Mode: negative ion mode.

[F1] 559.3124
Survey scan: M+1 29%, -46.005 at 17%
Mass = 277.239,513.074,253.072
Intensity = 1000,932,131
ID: Best ion formula, uncertain: C28H47O11-. It comes off at 81.3 min. CE 35.
Peaks: 253.072: C12H13O6-; 277.239: C15H33O4-

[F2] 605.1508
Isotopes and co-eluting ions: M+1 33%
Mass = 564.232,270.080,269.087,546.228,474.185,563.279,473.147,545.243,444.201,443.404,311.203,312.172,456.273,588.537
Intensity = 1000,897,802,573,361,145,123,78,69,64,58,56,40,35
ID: Best ion formula, uncertain: C28H29O15-. Some main peaks are unassigned, so the spectrum may be mixed. It comes off at 83.0 min. CE 35.

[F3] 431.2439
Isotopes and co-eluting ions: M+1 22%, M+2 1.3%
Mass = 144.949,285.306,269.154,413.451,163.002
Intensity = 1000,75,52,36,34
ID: Best ion formula, uncertain: C25H35O6-. Some main peaks are unassigned, so the spectrum may be mixed. It comes off at 82.6 min. CE 35.

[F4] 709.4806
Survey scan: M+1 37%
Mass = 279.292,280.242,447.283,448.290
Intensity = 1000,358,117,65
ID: Composition C40H70O8P-; not identified further. A better scan would help confirm this. Some main peaks are unassigned, so the spectrum may be mixed. It comes off at 81.6 min. CE 35.

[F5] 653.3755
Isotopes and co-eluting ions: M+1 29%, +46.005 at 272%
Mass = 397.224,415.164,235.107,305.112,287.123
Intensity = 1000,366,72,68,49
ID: Best ion formula, uncertain: C31H57O14-. A better scan would help confirm this. Some main peaks are unassigned, so the spectrum may be mixed. It comes off at 81.3 min. CE 35.

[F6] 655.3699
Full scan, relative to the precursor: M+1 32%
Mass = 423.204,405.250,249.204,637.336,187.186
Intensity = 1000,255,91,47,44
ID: Best ion formula, uncertain: C34H55O12-. It comes off at 82.7 min. CE 35.
Peaks: 405.250: C20H37O8-; 423.204: C22H31O8-

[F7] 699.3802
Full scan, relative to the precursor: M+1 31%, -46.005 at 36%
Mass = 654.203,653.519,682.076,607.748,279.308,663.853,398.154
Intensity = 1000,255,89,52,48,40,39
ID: Best ion formula, uncertain: C32H59O16-. Another ion of the same compound would help confirm this. Some main peaks are unassigned, so the spectrum may be mixed. It comes off at 81.4 min. CE 35.

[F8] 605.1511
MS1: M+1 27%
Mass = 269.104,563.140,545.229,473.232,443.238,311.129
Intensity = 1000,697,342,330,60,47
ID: Best ion formula, uncertain: C28H29O15-. It comes off at 81.7 min. CE 35.
Peaks: 269.104: C13H17O6-; 311.129: C19H19O4-; 563.140: C26H27O14- loss of C2H2O

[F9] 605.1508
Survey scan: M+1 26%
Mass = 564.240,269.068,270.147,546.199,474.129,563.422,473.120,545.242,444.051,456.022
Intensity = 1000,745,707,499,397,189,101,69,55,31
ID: Best ion formula, uncertain: C28H29O15-. A better scan would help confirm this. It comes off at 82.5 min. CE 35.

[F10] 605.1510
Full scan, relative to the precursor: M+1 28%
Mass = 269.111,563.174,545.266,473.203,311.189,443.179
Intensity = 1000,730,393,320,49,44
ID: Best ion formula, uncertain: C28H29O15-. A better scan would help confirm this. Some main peaks are unassigned, so the spectrum may be mixed. It comes off at 81.3 min. CE 35.

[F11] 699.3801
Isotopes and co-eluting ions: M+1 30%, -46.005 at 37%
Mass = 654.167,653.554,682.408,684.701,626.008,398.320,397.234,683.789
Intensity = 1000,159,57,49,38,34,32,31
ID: Best ion formula, uncertain: C32H59O16-. Another ion of the same compound would help confirm this. Some main peaks are unassigned, so the spectrum may be mixed. It comes off at 81.3 min. CE 35.

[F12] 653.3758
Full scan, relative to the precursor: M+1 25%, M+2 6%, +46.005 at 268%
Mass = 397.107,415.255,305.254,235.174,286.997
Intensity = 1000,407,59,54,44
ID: Best ion formula, uncertain: C31H57O14-. A better scan would help confirm this. Some main peaks are unassigned, so the spectrum may be mixed. It comes off at 81.2 min. CE 35.

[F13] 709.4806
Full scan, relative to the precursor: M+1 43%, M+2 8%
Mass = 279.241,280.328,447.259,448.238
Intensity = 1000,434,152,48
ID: Composition C40H70O8P-; not identified further. A better scan would help confirm this. Some main peaks are unassigned, so the spectrum may be mixed. It comes off at 81.5 min. CE 35.

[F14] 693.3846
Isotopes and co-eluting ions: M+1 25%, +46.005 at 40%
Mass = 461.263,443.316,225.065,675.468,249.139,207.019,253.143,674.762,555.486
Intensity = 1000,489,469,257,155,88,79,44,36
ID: Candidate ion formulas, none certain: C31H58N4O11P-, score 0.32. It comes off at 82.9 min. CE 35.

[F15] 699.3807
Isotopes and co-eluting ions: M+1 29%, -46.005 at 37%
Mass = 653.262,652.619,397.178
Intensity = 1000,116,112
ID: Best ion formula, uncertain: C32H59O16-. Another ion of the same compound would help confirm this. Some main peaks are unassigned, so the spectrum may be mixed. It comes off at 81.2 min. CE 35.

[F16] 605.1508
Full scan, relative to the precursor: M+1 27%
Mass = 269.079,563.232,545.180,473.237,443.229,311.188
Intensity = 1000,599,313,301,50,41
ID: Best ion formula, uncertain: C28H29O15-. Some main peaks are unassigned, so the spectrum may be mixed. It comes off at 83.1 min. CE 35.

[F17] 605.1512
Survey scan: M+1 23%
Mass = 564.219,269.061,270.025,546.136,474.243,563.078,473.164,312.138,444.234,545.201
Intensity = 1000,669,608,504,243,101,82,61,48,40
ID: Best ion formula, uncertain: C28H29O15-. A better scan would help confirm this. It comes off at 81.2 min. CE 35.

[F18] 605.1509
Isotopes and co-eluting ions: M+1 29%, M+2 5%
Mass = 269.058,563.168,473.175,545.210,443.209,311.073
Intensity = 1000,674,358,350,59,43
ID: Best ion formula, uncertain: C28H29O15-. A better scan would help confirm this. Some main peaks are unassigned, so the spectrum may be mixed. It comes off at 82.7 min. CE 35.

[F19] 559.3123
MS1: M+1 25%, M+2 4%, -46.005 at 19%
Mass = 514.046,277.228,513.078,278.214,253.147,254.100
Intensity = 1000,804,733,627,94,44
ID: Best ion formula, uncertain: C28H47O11-. A better scan would help confirm this. Some main peaks are unassigned, so the spectrum may be mixed. It comes off at 81.3 min. CE 35.

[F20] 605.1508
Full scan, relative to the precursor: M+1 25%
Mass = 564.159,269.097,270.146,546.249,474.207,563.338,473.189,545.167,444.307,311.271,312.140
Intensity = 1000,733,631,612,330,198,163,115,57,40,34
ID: Best ion formula, uncertain: C28H29O15-. Some main peaks are unassigned, so the spectrum may be mixed. It comes off at 82.4 min. CE 35.

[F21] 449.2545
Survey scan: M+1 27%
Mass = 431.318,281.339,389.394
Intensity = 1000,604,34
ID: Best ion formula, uncertain: C25H37O7-. Some main peaks are unassigned, so the spectrum may be mixed. It comes off at 82.9 min. CE 35.

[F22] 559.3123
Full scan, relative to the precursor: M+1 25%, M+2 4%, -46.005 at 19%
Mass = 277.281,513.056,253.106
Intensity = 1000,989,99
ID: Best ion formula, uncertain: C28H47O11-. A better scan would help confirm this. Some main peaks are unassigned, so the spectrum may be mixed. It comes off at 81.3 min. CE 35.

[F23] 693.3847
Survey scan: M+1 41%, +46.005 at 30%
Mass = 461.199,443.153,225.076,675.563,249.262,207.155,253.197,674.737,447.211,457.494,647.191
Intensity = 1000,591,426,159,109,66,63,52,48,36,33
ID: Best ion formula, uncertain: C37H57O12-. A better scan would help confirm this. It comes off at 82.9 min. CE 35.

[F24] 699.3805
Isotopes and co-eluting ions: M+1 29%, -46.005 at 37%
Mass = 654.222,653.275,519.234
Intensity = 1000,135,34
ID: Best ion formula, uncertain: C32H59O16-. Another ion of the same compound would help confirm this. Some main peaks are unassigned, so the spectrum may be mixed. It comes off at 81.3 min. CE 35.

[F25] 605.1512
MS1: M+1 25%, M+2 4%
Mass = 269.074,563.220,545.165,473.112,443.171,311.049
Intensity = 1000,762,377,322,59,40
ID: Best ion formula, uncertain: C28H29O15-. A better scan would help confirm this. Some main peaks are unassigned, so the spectrum may be mixed. It comes off at 81.3 min. CE 35.

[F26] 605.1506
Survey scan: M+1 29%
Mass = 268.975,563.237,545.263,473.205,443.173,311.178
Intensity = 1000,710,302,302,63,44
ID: Best ion formula, uncertain: C28H29O15-. A better scan would help confirm this. Some main peaks are unassigned, so the spectrum may be mixed. It comes off at 83.1 min. CE 35.

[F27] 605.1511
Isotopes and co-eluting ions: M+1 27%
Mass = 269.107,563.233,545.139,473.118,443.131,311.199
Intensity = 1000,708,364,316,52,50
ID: Best ion formula, uncertain: C28H29O15-. A better scan would help confirm this. Some main peaks are unassigned, so the spectrum may be mixed. It comes off at 82.6 min. CE 35.

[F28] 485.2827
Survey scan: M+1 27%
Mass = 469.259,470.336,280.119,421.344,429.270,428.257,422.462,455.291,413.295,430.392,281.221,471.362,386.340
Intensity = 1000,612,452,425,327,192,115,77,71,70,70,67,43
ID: Best ion formula, uncertain: C29H42O4P-. Some main peaks are unassigned, so the spectrum may be mixed. It comes off at 82.8 min. CE 35.

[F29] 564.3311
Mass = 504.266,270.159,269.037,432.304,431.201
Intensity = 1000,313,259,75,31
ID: Best ion formula, uncertain: C27H51NO9P-. A better scan would help confirm this. Some main peaks are unassigned, so the spectrum may be mixed. It comes off at 81.9 min. CE 35.

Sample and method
Listed for the study as a whole: Petroselinum crispum, blank sample
Instrument: LTQ-FT (Thermo Fisher Scientific)
Run details: tissue: shoot; organism: Petroselinum crispum; treatment: greenhouse grown, 15N labeled
Title: LC-MS analysis of parsley
Repository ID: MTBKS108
